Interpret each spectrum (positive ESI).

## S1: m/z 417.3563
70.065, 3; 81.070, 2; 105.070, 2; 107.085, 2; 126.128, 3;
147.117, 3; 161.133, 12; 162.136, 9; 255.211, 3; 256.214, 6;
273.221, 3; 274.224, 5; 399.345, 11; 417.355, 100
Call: [M+H]+ of C27H45NO2; best candidate, uncertain: Tomatidine, CC1CCC2(NC1)OC1CC3C4CCC5CC(O)CCC5(C)C4CCC3(C)C1C2C. What was isolated is the M+1 isotope of that ion. Confidence 0.63. It comes off at 9.1 min.

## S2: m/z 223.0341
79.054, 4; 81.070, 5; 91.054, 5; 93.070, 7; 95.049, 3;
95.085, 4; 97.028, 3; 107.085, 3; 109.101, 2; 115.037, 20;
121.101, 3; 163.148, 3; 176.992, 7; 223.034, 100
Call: Ion formula probably C5H13NaO6P+. This ion alone may not settle the call. It comes off at 9.1 min.

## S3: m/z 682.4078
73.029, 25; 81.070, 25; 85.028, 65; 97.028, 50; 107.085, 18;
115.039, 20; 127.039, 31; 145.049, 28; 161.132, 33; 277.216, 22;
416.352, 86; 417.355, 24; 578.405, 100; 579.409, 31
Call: Fragments with one fitting formula: 161.132 C12H17+, 127.039 C6H7O3+, 115.039 C5H7O3+, 107.085 C8H11+, 97.028 C5H5O2+, 85.028 C4H5O2+, 81.070 C6H9+, 73.029 C3H5O2+. It comes off at 9.1 min.

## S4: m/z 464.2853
71.086, 2; 95.086, 2; 109.101, 4 (C8H13+); 136.062, 100 (C5H6N5+); 137.059, 3;
138.055, 3; 139.112, 7 (C9H15O+); 151.112, 12 (C10H15O+); 173.117, 4; 293.211, 22 (C18H29O3+);
446.277, 3; 464.290, 13 (precursor)
Call: C23H38N5O5+; most likely C23H37N5O5 as [M+H]+. No structure assigned. Confidence 0.72. It comes off at 9.2 min.

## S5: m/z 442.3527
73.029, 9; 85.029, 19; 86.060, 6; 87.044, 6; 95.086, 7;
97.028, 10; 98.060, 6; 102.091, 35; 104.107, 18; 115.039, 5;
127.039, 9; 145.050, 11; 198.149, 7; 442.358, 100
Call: Tentative formulas, best first: C25H48NO5+ (96% of fragment height). If C25H48NO5+: assigned ions: 198.149 C11H20NO2+, 145.050 C6H9O4+, 127.039 C6H7O3+, 115.039 C5H7O3+, 104.107 C5H14NO+, 102.091 C5H12NO+, 98.060 C5H8NO+, 97.028 C5H5O2+, 95.086 C7H11+, 87.044 C4H7O2+, 86.060 C4H8NO+, 85.029 C4H5O2+, 73.029 C3H5O2+. It comes off at 9.2 min.

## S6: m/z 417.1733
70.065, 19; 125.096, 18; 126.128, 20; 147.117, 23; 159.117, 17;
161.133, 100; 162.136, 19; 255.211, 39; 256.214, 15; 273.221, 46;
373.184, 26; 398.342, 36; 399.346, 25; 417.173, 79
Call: Precursor loses CO2 to 373.184. Fragments with one fitting formula: 161.133 C12H17+, 159.117 C12H15+, 147.117 C11H15+, 126.128 C8H16N+, 125.096 C8H13O+, 70.065 C4H8N+. Often a marker: 70.065 (proline immonium); isomers are possible. It comes off at 9.2 min.

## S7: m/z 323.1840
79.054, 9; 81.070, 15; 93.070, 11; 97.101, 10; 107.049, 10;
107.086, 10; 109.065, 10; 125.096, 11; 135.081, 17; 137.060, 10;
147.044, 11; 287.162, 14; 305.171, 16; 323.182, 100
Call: Precursor loses 2 H2O to 287.162. Fragments with one fitting formula: 135.081 C9H11O+, 125.096 C8H13O+, 109.065 C7H9O+, 107.086 C8H11+, 107.049 C7H7O+, 97.101 C7H13+, 93.070 C7H9+, 81.070 C6H9+, 79.054 C6H7+. It comes off at 9.2 min.

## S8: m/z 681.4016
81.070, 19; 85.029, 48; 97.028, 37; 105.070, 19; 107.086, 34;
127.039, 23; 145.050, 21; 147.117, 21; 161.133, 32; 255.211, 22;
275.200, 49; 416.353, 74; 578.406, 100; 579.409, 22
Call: Fragments with one fitting formula: 161.133 C12H17+, 147.117 C11H15+, 145.050 C6H9O4+, 127.039 C6H7O3+, 107.086 C8H11+, 105.070 C8H9+, 97.028 C5H5O2+, 85.029 C4H5O2+, 81.070 C6H9+. It comes off at 9.2 min.

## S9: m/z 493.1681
71.086, 2; 109.101, 3; 121.065, 2; 136.062, 67; 137.066, 4;
187.073, 13 (C10H12NaO2+); 244.107, 73 (C13H17NaO3+•); 245.115, 22 (C13H18NaO3+); 271.042, 2; 293.210, 3;
407.168, 6 (C19H28NaO8+ (loss of C3H2O3)); 449.178, 37 (C21H30NaO9+ (loss of CO2)); 493.168, 100 (precursor)
Call: C22H30NaO11+; most likely C22H30O11 as [M+Na]+. No structure assigned. Confidence 0.70. It comes off at 9.2 min.

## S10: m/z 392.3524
84.081, 2 (C5H10N+); 91.054, 37 (C7H7+); 93.070, 2 (C7H9+); 117.070, 11 (C9H9+); 119.086, 42 (C9H11+);
135.080, 16 (C9H11O+); 136.062, 23; 163.039, 4; 256.263, 9 (C16H34NO+); 258.278, 2 (C16H36NO+);
272.258, 4 (C16H34NO2+); 282.279, 3 (C18H36NO+); 300.289, 6 (C18H38NO2+ (loss of C7H8)); 392.353, 100 (precursor)
Call: Ion formula probably C25H46NO2+. Confidence 0.57. It comes off at 9.2 min.

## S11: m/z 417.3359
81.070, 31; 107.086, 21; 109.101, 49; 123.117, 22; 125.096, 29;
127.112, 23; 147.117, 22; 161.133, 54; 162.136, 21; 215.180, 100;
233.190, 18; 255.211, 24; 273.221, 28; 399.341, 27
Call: Fragments with one fitting formula: 161.133 C12H17+, 147.117 C11H15+, 127.112 C8H15O+, 125.096 C8H13O+, 123.117 C9H15+, 109.101 C8H13+, 107.086 C8H11+, 81.070 C6H9+. It comes off at 9.3 min.

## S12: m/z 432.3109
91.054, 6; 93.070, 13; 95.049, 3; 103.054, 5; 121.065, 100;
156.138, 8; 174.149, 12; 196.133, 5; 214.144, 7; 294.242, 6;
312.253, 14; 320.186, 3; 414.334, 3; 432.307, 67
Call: Tentative formulas, best first: C26H42NO4+ (90% of fragment height). If C26H42NO4+: fragment formulas: 312.253 C18H34NO3+, 294.242 C18H32NO2+, 214.144 C11H20NO3+, 196.133 C11H18NO2+, 174.149 C9H20NO2+, 156.138 C9H18NO+, 121.065 C8H9O+, 103.054 C8H7+, 93.070 C7H9+, 91.054 C7H7+. It comes off at 9.3 min.

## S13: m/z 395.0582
81.070, 3; 91.054, 5 (C7H7+); 95.085, 3; 119.086, 4; 135.044, 7 (C8H7O2+);
136.062, 3; 145.028, 6 (C9H5O2+); 163.039, 46 (C9H7O3+); 185.021, 14 (C9H6NaO3+); 215.016, 4;
233.027, 100 (C6H10NaO8+); 377.049, 4 (C15H14NaO10+ (loss of H2O)); 377.283, 3; 395.059, 39 (precursor)
Call: [M+Na]+ of C15H16O11; best candidate, uncertain: 2-O-caffeoylglucaric acid, O=C(C=Cc1ccc(O)c(O)c1)OC(C(=O)O)C(O)C(O)C(O)C(=O)O. Class: Organooxygen compounds. Confidence 0.59. It comes off at 9.3 min.
Chance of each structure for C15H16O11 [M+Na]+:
- 0.59 2-O-caffeoylglucaric acid, O=C(C=Cc1ccc(O)c(O)c1)OC(C(=O)O)C(O)C(O)C(O)C(=O)O
- 0.04 O=C(C=Cc1ccc(O)c(O)c1)OC(=O)C(O)C(O)C(O)C(O)C(=O)O
- 0.37 other

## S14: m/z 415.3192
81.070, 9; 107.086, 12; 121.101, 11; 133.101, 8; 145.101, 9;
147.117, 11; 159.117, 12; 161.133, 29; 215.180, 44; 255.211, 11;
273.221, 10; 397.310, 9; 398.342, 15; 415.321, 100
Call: Precursor loses H2O to 397.310. Fragments with one fitting formula: 161.133 C12H17+, 159.117 C12H15+, 147.117 C11H15+, 145.101 C11H13+, 133.101 C10H13+, 121.101 C9H13+, 107.086 C8H11+, 81.070 C6H9+. It comes off at 9.3 min.

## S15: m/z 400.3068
72.045, 7 (C3H6NO+); 83.086, 7 (C6H11+); 93.070, 14 (C7H9+); 109.101, 7 (C8H13+); 110.097, 9 (C7H12N+);
111.080, 20 (C7H11O+); 124.112, 8 (C8H14N+); 128.107, 100 (C7H14NO+); 144.138, 39 (C8H18NO+); 152.107, 8 (C9H14NO+);
200.165, 7 (C11H22NO2+); 200.201, 13 (C12H26NO+); 336.253, 13 (C20H34NO3+ (loss of C2H8O2)); 382.295, 13 (C22H40NO4+ (loss of H2O))
Call: Ion formula probably C22H42NO5+. Confidence 0.50. It comes off at 9.3 min.

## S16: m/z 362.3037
83.086, 3; 91.054, 25 (C7H7+); 97.065, 14 (C6H9O+); 105.070, 3; 117.070, 6 (C9H9+);
119.086, 100 (C9H11+); 133.065, 11 (C9H9O+); 135.080, 3; 178.123, 5 (C11H16NO+); 183.175, 7 (C12H23O+);
209.190, 7 (C14H25O+); 227.201, 4; 242.212, 9 (C14H28NO2+); 362.306, 85 (precursor)
Call: Ion formula probably C23H40NO2+. Confidence 0.80. It comes off at 9.3 min.

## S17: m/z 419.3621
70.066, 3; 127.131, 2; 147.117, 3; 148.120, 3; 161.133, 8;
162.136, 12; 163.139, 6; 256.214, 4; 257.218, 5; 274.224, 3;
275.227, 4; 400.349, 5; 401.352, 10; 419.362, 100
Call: Tentative formulas, best first: C26H47N2O2+ (61% of fragment height). The first would be C26H46N2O2 as [M+H]+. If C26H47N2O2+: fragments: 401.352 C26H45N2O+, 161.133 C12H17+, 147.117 C11H15+, 70.066 C4H8N+. Precursor loses H2O to 401.352. It comes off at 9.3 min.

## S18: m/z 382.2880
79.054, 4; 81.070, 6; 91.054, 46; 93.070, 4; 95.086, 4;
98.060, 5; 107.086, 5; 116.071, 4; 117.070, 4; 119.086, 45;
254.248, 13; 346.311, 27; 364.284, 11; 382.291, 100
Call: Precursor loses HCl to 346.311. Fragments with one fitting formula: 119.086 C9H11+, 117.070 C9H9+, 116.071 C5H10NO2+, 107.086 C8H11+, 98.060 C5H8NO+, 95.086 C7H11+, 93.070 C7H9+, 91.054 C7H7+, 81.070 C6H9+, 79.054 C6H7+. Often a marker: 91.054 (benzyl or tropylium); isomers are possible. It comes off at 9.4 min.

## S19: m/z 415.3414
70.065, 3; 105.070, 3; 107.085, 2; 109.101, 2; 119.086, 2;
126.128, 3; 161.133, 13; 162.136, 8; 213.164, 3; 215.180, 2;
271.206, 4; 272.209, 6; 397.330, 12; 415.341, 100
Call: Ion formula probably C27H44NO2+. What was isolated is the M+1 isotope of that ion. Confidence 0.62. It comes off at 9.4 min.

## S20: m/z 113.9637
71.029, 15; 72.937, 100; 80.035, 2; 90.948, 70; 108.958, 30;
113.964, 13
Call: Reads as iron adduct ion (FeC2H4NO+). Confidence 0.97. It comes off at 9.5 min.

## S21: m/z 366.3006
72.045, 3; 84.045, 2; 84.081, 2; 98.060, 68 (C5H8NO+); 99.068, 24;
111.104, 2; 112.076, 7 (C6H10NO+); 168.138, 2; 254.175, 3; 255.183, 54;
256.191, 2; 268.191, 2; 320.258, 2; 366.301, 100 (precursor)
Call: Ion formula probably C22H40NO3+. Confidence 0.78. It comes off at 9.5 min.

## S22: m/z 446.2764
95.086, 4; 109.101, 3; 136.062, 100 (C5H6N5+); 151.111, 2; 156.138, 23 (C9H18NO+);
174.149, 31 (C9H20NO2+); 275.201, 2; 293.210, 5 (C18H29O3+); 321.242, 4; 446.277, 23 (precursor)
Call: Ion formula probably C23H36N5O4+. This ion alone may not settle the call. Confidence 0.64. It comes off at 9.5 min.

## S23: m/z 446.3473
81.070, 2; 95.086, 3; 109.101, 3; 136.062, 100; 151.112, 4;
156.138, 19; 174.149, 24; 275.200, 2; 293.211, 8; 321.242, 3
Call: Fragments with one fitting formula: 174.149 C9H20NO2+, 156.138 C9H18NO+, 136.062 C5H6N5+. Often a marker: 136.062 (protonated adenine); isomers are possible. It comes off at 9.6 min.

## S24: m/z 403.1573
81.070, 3 (C6H9+); 91.054, 4 (C7H7+); 93.070, 3 (C7H9+); 95.086, 6 (C7H11+); 119.086, 7 (C9H11+);
130.123, 20; 154.122, 4; 163.039, 3 (C9H7O3+); 170.081, 2; 317.157, 14 (C13H26NaO7+ (loss of C3H2O3));
338.269, 2; 359.168, 54 (C15H28NaO8+ (loss of CO2)); 365.194, 3; 403.158, 100 (precursor)
Call: C16H28NaO10+; most likely C16H28O10 as [M+Na]+. No structure assigned. Confidence 0.77. It comes off at 9.6 min.

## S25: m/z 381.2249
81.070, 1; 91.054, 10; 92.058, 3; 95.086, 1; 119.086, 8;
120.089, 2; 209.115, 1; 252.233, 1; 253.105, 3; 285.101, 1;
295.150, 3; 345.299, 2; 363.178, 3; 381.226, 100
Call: Fragments with one fitting formula: 119.086 C9H11+, 95.086 C7H11+, 91.054 C7H7+, 81.070 C6H9+. Often a marker: 91.054 (benzyl or tropylium); isomers are possible. It comes off at 9.6 min.

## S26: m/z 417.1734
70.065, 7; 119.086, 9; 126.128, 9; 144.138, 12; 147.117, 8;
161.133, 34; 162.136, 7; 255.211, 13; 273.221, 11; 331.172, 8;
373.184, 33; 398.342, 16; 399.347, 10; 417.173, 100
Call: Precursor loses CO2 to 373.184, C3H2O3 to 331.172. Fragments with one fitting formula: 161.133 C12H17+, 147.117 C11H15+, 144.138 C8H18NO+, 126.128 C8H16N+, 119.086 C9H11+, 70.065 C4H8N+. Often a marker: 70.065 (proline immonium); isomers are possible. It comes off at 9.6 min.

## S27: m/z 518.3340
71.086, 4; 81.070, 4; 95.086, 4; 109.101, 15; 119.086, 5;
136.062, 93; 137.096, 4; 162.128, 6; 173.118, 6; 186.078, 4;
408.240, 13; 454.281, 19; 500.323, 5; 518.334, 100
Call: Tentative formulas, best first: C27H44N5O5+ (100% of fragment height). Fragments with one fitting formula: 173.118 C9H17O3+, 162.128 C11H16N+, 136.062 C5H6N5+, 119.086 C9H11+, 109.101 C8H13+. Often a marker: 136.062 (protonated adenine); isomers are possible. It comes off at 9.6 min.

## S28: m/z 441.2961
81.070, 20 (C6H9+); 84.045, 53 (C4H6NO+); 93.070, 17 (C7H9+); 107.086, 13 (C8H11+); 130.050, 100 (C5H8NO3+);
147.076, 24 (C5H11N2O3+); 206.154, 39 (C13H20NO+); 277.216, 29 (C18H29O2+); 312.253, 37 (C18H34NO3+); 360.254, 78 (C22H34NO3+ (loss of CH7NO3));
378.264, 42 (C22H36NO4+ (loss of CH5NO2)); 423.285, 16 (C23H39N2O5+ (loss of H2O)); 424.270, 18 (C23H38NO6+ (loss of NH3)); 441.296, 94 (precursor)
Call: C23H41N2O6+; most likely C23H40N2O6 as [M+H]+. No structure assigned. Class: Carboxylic acids and derivatives. Confidence 0.89. It comes off at 9.6 min.

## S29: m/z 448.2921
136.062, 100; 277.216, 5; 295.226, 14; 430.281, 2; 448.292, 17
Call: Tentative formulas, best first: C23H38N5O4+ (100% of fragment height). Fragments with one fitting formula: 136.062 C5H6N5+. Often a marker: 136.062 (protonated adenine); isomers are possible. It comes off at 9.6 min.

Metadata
Sample origin: Solanum lycopersicum
MS platform: Q Exactive
Time: 48h
Extract: methanol-water (1:1)
Material: Seedling
Method: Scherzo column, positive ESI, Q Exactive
Title: Tomato Endophyte Positive Mode
